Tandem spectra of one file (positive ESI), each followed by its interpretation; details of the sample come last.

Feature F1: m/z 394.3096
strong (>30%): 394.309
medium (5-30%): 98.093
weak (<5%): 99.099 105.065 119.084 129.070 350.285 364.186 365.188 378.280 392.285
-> C27H40NO+; most likely C27H39NO as [M+H]+. No structure assigned. Retention 15.8 min.

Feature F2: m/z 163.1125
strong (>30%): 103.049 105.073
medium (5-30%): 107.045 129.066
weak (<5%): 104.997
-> C11H15O+; most likely C11H14O as [M+H]+. No structure assigned. Much of the strong signal is not assigned to this ion. Retention 15.8 min.

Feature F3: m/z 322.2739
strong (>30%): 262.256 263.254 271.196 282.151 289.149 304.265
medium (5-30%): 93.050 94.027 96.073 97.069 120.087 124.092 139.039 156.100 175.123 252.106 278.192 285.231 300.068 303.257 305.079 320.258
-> Best ion formula, uncertain: C20H36NO2+. Much of the strong signal is not assigned to this ion. Retention 15.8 min.

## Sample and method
Organism: Bacteria (unidentified marine isolate)
MS platform: micrOTOF-Q II
Preparation in this study: Cultures in A1 liquid medium extracted with ethyl acetate; reverse phase C18 LC-MS on micrOTOF-Q II, electrospray positive mode.
Study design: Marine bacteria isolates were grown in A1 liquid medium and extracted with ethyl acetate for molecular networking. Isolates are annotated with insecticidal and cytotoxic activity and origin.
Material: bacterial culture extract
Medium: A1 liquid medium
Method: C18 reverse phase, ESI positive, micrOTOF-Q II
Insecticidal activity class: C
Extract: ethyl acetate
Project: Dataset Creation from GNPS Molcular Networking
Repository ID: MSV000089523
